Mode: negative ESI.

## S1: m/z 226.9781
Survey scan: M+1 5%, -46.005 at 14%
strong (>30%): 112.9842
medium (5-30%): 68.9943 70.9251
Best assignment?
Reads as inorganic or metal-containing ion. This scan alone may not settle the call. Confidence 0.78. RT 1438 s. Collision energy 21.5.

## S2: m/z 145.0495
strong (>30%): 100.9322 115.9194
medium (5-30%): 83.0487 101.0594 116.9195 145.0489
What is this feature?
Reads as inorganic or metal-containing ion. Confidence 0.80. The spectrum may be mixed. RT 1439 s. Collision energy 21.5.

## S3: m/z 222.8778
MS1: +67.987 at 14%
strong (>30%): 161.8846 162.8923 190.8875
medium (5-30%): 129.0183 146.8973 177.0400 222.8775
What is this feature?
Reads as inorganic or metal-containing ion. Confidence 0.80. RT 1439 s. Collision energy 21.5.

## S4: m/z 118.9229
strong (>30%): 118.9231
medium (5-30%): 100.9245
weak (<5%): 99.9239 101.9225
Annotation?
Reads as inorganic or metal-containing ion. Confidence 0.80. The spectrum may be mixed. RT 1439 s. Collision energy 21.5.

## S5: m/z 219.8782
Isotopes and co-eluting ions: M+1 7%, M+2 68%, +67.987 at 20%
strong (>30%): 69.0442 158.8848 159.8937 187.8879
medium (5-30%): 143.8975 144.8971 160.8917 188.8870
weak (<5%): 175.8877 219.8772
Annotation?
Reads as inorganic or metal-containing ion. Confidence 0.80. RT 1439 s. Collision energy 21.5.

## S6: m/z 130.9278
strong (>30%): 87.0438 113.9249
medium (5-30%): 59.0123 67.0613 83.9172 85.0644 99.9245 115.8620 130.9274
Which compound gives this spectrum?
Reads as inorganic or metal-containing ion. Confidence 0.80. The spectrum may be mixed. RT 1439 s. Collision energy 21.5.

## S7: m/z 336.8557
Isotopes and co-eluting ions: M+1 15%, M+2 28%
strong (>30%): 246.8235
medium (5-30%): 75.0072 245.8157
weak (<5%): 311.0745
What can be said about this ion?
Reads as inorganic or metal-containing ion. Confidence 0.80. RT 1439 s. Collision energy 21.5.

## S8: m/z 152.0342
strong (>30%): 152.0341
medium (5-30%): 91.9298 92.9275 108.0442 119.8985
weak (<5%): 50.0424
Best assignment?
Reads as inorganic or metal-containing ion. This scan alone may not settle the call. Confidence 0.78. RT 1440 s. Collision energy 21.5.

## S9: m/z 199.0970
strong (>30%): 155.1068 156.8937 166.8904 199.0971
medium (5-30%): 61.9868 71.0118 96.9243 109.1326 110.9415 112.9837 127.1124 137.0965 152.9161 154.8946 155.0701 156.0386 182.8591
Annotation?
Mass differences fit CO2 to 155.1068. No formula scored well. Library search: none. The spectrum may be mixed. RT 1440 s. Collision energy 21.5.

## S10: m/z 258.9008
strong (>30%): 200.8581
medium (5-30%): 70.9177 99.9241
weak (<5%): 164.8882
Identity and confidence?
Reads as inorganic or metal-containing ion. This scan alone may not settle the call. Confidence 0.78. RT 1440 s. Collision energy 21.5.

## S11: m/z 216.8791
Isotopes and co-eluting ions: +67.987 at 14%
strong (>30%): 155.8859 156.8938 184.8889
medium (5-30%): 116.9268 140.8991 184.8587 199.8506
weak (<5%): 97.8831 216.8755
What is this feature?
Reads as inorganic or metal-containing ion. Confidence 0.80. RT 1440 s. Collision energy 21.5.

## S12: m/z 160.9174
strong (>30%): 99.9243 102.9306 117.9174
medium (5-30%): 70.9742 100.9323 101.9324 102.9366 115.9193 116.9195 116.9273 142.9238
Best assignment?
Reads as inorganic or metal-containing ion. Confidence 0.80. The spectrum may be mixed. RT 1440 s. Collision energy 21.5.

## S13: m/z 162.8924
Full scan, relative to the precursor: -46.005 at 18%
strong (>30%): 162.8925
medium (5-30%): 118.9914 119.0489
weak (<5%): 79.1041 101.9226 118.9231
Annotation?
Reads as inorganic or metal-containing ion. This scan alone may not settle the call. Confidence 0.78. RT 1441 s. Collision energy 21.5.

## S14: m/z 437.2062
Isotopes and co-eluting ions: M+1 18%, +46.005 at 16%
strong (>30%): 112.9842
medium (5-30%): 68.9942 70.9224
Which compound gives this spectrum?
Ion formula probably C23H30N2NaO5-. Another ion of the same compound would help confirm this. RT 1441 s. Collision energy 21.5.

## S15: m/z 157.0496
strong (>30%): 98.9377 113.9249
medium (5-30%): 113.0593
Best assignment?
Reads as inorganic or metal-containing ion. Confidence 0.80. The spectrum may be mixed. RT 1441 s. Collision energy 21.5.

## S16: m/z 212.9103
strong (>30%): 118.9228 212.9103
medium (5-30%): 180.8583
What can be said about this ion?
Reads as inorganic or metal-containing ion. Confidence 0.80. RT 1442 s. Collision energy 21.5.

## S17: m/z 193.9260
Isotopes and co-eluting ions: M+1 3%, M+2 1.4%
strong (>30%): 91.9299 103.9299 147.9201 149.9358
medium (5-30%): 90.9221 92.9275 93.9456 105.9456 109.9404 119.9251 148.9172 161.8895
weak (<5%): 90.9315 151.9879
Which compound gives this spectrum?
Reads as inorganic or metal-containing ion. Confidence 0.80. RT 1442 s. Collision energy 21.5.

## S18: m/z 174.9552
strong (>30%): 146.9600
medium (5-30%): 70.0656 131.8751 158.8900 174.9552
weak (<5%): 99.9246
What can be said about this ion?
Reads as inorganic or metal-containing ion. This scan alone may not settle the call. Confidence 0.78. RT 1442 s. Collision energy 21.5.

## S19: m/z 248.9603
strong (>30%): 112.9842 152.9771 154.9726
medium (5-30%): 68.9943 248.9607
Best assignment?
Reads as inorganic or metal-containing ion. Confidence 0.80. RT 1442 s. Collision energy 21.5.

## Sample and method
Organism or sample type: Solanum lycopersicum
Acquired on: Thermo Q Exactive Plus Orbitrap
Material: roots
Method: C30 reversed phase, negative mode
Treatment: hypoxia (48 h waterlogging)
Strain: Moneymaker
Extract: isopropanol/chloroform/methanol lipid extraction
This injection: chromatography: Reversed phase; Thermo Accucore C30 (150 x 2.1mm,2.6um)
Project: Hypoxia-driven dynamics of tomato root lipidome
